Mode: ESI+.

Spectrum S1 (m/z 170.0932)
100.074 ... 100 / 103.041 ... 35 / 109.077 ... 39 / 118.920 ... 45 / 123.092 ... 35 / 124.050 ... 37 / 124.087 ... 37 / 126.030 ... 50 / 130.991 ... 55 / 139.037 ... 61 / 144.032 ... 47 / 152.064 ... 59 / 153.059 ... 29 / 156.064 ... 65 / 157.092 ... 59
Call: Ion formula C7H12N3O2+; adduct and structure open. This scan alone may not settle the call. Eluted at 1.2 min. CE 15.

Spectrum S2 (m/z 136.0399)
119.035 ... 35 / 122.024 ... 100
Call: Tentative composition C7H6NO2+. May be an in-source fragment. (p = 0.89). Eluted at 1.4 min. CE 15.
Peaks: 122.024 C6H4NO2+

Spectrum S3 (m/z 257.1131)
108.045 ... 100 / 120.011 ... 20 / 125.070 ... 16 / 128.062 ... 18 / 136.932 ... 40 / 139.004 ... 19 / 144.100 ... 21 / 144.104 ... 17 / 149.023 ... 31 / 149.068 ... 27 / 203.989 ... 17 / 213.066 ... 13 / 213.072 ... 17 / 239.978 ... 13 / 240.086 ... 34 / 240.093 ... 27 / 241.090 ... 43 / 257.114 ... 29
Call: Tentative composition C11H17N2O5+. This scan alone may not settle the call. Eluted at 1.6 min. CE 15.

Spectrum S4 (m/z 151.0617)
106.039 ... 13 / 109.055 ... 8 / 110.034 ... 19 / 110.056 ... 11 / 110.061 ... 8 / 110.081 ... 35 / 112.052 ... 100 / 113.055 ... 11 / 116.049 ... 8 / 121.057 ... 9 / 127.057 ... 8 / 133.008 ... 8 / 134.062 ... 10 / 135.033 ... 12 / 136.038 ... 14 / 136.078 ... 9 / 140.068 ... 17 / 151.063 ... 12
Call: Likely formula C6H6N4O ([M+H]+, ion C6H7N4O+). Likely class: Imidazopyrimidines. This scan alone may not settle the call. (p = 0.93). Eluted at 1.8 min. CE 15.
Possible structures for C6H6N4O [M+H]+ (probability): 6-methoxy-9H-purine, COc1ncnc2[nH]cnc12 0.18 | 1-Methylhypoxanthine, Cn1cnc2nc[nH]c2c1=O 0.12 | Cn1cnc(O)c2ncnc1-2 (in silico) 0.05 | 1-methyl-7H-purin-2-one, Cn1cc2[nH]cnc2nc1=O 0.03 | not listed 0.62
Peaks: 106.039 C5H4N3+ | 110.034 C4H4N3O+ | 112.052 C4H6N3O+

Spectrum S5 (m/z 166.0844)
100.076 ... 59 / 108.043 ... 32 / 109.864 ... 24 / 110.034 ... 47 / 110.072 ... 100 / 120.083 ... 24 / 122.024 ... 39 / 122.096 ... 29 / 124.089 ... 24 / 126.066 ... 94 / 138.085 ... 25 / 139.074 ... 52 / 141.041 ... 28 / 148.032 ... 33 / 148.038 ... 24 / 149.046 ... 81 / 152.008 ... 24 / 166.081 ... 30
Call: Tentative composition C7H13NNaO2+. This ion alone may not settle the call. Eluted at 1.3 min. CE 15.

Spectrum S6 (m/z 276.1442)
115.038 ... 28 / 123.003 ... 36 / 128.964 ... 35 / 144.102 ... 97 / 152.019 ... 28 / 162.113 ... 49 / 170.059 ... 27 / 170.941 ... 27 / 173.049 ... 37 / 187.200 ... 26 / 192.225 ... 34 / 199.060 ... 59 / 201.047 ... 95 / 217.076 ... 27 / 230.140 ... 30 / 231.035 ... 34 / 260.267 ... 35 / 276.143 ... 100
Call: Neutral losses: CH2O2 to 230.140, C5H8O4 to 144.102. Formula: undetermined. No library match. Eluted at 1.5 min. CE 15.

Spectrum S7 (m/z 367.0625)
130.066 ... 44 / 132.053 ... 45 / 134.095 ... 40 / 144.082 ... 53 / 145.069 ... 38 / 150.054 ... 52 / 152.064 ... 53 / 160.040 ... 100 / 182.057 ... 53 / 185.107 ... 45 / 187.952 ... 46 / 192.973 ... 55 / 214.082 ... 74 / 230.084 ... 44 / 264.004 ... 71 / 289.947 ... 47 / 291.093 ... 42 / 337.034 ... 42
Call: Fragments with one fitting formula: 144.082 C10H10N+, 130.066 C9H8N+. Ranked ion formulas (unconfirmed): C12H19N2O7S2+, score 0.13. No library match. The spectrum may be mixed. Eluted at 1.4 min. CE 15.

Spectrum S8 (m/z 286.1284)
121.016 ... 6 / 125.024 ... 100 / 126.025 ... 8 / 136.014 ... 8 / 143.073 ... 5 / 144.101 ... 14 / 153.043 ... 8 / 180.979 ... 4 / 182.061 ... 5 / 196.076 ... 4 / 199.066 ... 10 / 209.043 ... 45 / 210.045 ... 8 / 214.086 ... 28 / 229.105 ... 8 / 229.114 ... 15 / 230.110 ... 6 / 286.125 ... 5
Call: Likely formula C13H19NO6 ([M+H]+, ion C13H20NO6+). This scan alone may not settle the call. (p = 0.75). Eluted at 1.7 min. CE 15.
Possible structures for C13H19NO6 [M+H]+ (probability): 5-hydroxymethyl-2-furoylcarnitine, C[N+](C)(C)CC(CC(=O)[O-])OC(=O)c1ccc(CO)o1 0.37 | not listed 0.63
Peaks: 125.024 C6H5O3+ | 182.061 C12H8NO+ | 196.076 C13H10NO+ | 214.086 C13H12NO2+

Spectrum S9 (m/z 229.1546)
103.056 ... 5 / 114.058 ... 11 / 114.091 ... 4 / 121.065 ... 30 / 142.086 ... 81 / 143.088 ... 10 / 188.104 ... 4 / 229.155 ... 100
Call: Tentatively Tmap, CC(C(=O)N1CCCC1C(=O)[O-])[N+](C)(C)C (C11H20N2O3, [M+H]+). This scan alone may not settle the call. (p = 0.67). Eluted at 1.5 min. CE 15.
Possible structures for C11H20N2O3 [M+H]+ (probability): Tmap, CC(C(=O)N1CCCC1C(=O)[O-])[N+](C)(C)C 0.67 | not listed 0.33
Peaks: 114.091 C6H12NO+ | 121.065 C8H9O+ | 142.086 C7H12NO2+ | 229.155 precursor

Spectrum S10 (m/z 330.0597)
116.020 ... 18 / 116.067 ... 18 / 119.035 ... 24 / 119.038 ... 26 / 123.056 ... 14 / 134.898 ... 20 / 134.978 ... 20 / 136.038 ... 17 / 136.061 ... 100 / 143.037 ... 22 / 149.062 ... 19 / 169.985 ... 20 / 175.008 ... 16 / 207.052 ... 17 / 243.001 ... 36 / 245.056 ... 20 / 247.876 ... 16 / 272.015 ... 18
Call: Tentative composition C10H13N5O6P+. Eluted at 1.5 min. CE 15.

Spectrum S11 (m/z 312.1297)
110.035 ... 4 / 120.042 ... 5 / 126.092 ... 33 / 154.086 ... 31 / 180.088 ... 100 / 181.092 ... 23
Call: Likely N2,N2-Dimethylguanosine, CN(C)c1nc2c(ncn2C2OC(CO)C(O)C2O)c(=O)[nH]1 or a close isomer (C12H17N5O5, [M+H]+). Likely class: Purine nucleosides. (p = 0.80). Eluted at 1.8 min. CE 15.
Possible structures for C12H17N5O5 [M+H]+ (probability): N2,N2-Dimethylguanosine, CN(C)c1nc2c(ncn2C2OC(CO)C(O)C2O)c(=O)[nH]1 0.45 | not listed 0.55
Peaks: 110.035 C4H4N3O+ | 126.092 C7H12NO+ | 154.086 C8H12NO2+ | 180.088 C7H10N5O+

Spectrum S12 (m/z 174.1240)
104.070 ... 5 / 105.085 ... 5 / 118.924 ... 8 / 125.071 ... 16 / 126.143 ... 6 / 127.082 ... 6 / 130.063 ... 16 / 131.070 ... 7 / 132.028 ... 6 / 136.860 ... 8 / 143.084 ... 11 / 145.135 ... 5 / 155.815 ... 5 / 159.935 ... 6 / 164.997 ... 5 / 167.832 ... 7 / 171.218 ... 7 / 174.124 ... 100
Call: Fragments with one fitting formula: 104.070 C4H10NO2+. Formula: undetermined. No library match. Eluted at 1.4 min. CE 15.

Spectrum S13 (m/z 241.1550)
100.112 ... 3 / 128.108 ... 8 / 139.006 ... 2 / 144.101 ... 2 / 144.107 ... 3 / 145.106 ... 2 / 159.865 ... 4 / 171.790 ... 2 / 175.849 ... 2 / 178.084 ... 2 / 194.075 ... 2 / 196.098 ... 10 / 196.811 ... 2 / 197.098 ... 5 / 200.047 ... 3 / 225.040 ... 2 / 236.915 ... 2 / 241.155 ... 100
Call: Tentative composition C12H21N2O3+. This scan alone may not settle the call. Eluted at 1.3 min. CE 15.

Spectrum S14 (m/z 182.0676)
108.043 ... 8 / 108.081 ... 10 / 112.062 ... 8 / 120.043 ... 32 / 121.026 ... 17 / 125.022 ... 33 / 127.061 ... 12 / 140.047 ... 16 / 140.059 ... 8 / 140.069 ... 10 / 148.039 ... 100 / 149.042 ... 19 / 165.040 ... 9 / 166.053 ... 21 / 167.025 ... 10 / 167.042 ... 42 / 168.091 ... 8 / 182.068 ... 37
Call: Likely formula C6H7N5O2 ([M+H]+, ion C6H8N5O2+). This scan alone may not settle the call. (p = 0.92). Eluted at 1.5 min. CE 15.
Peaks: 127.061 C4H7N4O+ | 165.040 C6H5N4O2+ | 182.068 precursor

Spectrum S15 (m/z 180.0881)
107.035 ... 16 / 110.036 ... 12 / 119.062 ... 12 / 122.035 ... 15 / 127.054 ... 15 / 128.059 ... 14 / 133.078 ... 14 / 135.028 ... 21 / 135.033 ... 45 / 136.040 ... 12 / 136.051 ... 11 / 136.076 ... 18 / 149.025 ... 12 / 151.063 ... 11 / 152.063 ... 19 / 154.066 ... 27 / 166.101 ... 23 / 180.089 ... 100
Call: Ion formula C7H10N5O+; adduct and structure open. This scan alone may not settle the call. Much of the strong signal is not assigned to this ion. Eluted at 1.8 min. CE 15.

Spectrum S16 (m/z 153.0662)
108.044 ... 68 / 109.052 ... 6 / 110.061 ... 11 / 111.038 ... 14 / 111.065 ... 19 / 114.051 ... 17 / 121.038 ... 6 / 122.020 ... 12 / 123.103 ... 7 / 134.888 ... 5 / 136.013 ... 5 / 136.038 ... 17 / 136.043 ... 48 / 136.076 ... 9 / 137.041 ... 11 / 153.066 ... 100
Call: Ion formula C7H9N2O2+; adduct and structure open. This scan alone may not settle the call. Eluted at 1.3 min. CE 15.

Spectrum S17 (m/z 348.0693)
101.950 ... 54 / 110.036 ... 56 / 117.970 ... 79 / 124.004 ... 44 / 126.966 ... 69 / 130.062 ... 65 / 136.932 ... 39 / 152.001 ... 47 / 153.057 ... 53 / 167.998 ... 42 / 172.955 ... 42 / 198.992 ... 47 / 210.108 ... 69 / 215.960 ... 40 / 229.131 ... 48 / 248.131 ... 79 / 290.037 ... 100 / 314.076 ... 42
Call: Ion formula C14H15NNaO8+; adduct and structure open. This ion alone may not settle the call. Much of the strong signal is not assigned to this ion. Eluted at 1.4 min. CE 15.

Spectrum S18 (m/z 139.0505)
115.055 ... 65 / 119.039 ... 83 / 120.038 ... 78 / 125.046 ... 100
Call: Ion formula C6H7N2O2+; adduct and structure open. This scan alone may not settle the call. Eluted at 1.6 min. CE 15.

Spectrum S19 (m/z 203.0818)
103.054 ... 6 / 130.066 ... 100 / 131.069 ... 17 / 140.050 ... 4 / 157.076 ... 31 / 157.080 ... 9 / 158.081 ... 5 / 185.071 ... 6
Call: Likely formula C11H10N2O2 ([M+H]+, ion C11H11N2O2+). (p = 0.88). Eluted at 1.6 min. CE 15.
Possible structures for C11H10N2O2 [M+H]+ (probability): Imino-tryptophan, N=C(Cc1c[nH]c2ccccc12)C(=O)O 0.09 | 2-(1H-1,4-benzodiazepin-3-yl)acetic acid, O=C(O)CC1=CNc2ccccc2C=N1 0.03 | not listed 0.88
Peaks: 103.054 C8H7+ | 130.066 C9H8N+ | 140.050 C10H6N+ | 157.076 C10H9N2+ | 185.071 C11H9N2O+

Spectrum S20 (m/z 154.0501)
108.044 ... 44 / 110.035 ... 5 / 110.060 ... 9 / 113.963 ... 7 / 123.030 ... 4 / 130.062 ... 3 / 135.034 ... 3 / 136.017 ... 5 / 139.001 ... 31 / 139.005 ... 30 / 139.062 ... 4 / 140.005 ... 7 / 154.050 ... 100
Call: Tentative composition C7H8NO3+. Eluted at 1.7 min. CE 15.

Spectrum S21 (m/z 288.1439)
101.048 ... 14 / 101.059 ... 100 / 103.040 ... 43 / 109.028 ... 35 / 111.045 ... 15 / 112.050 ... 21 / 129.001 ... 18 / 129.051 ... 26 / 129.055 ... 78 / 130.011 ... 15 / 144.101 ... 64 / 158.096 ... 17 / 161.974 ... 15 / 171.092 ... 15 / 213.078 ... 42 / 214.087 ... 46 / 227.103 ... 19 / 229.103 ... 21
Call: Fragments with one fitting formula: 111.045 C6H7O2+, 103.040 C4H7O3+. Formula: undetermined. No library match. Eluted at 1.8 min. CE 15.

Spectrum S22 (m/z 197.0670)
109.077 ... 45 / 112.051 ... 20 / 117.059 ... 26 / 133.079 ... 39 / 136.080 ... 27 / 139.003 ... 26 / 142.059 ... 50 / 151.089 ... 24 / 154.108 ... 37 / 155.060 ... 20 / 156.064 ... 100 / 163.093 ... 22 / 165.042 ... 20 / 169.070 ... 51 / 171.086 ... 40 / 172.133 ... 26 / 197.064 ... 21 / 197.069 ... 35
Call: Ion formula C7H9N4O3+; adduct and structure open. This scan alone may not settle the call. Much of the strong signal is not assigned to this ion. Eluted at 1.7 min. CE 15.

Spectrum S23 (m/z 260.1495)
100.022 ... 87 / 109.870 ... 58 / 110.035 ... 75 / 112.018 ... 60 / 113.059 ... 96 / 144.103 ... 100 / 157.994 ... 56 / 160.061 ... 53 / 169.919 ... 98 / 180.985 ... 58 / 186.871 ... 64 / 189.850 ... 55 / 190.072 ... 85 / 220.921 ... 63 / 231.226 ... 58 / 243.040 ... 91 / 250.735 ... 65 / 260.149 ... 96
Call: Tentative composition C12H22NO5+. Much of the strong signal is not assigned to this ion. Eluted at 1.6 min. CE 15.

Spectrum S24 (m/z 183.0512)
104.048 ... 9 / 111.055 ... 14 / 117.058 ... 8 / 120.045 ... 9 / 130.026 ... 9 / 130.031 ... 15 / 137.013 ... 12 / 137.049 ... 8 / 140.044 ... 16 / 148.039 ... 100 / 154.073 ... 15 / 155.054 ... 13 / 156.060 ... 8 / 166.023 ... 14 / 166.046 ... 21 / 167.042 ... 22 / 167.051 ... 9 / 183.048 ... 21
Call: Tentative composition C6H7N4O3+. (p = 0.85). Eluted at 1.4 min. CE 15.
Possible structures for C6H6N4O3 [M+H]+ (probability): 9-Methyluric acid, Cn1c(=O)[nH]c2c(=O)[nH]c(=O)[nH]c21 0.23 | 3-methyluric acid, Cn1c(=O)[nH]c(=O)c2[nH]c(=O)[nH]c21 0.05 | 7-Methyluric acid, Cn1c(=O)[nH]c2[nH]c(=O)[nH]c(=O)c21 0.03 | not listed 0.69
Peaks: 111.055 C5H7N2O+ | 140.044 C5H6N3O2+

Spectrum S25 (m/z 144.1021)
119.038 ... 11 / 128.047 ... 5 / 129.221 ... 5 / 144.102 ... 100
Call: Ion formula C7H14NO2+; adduct and structure open. This scan alone may not settle the call. Eluted at 1.6 min. CE 15.

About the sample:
Mass spectrometer: Waters SYNAPT G2-S
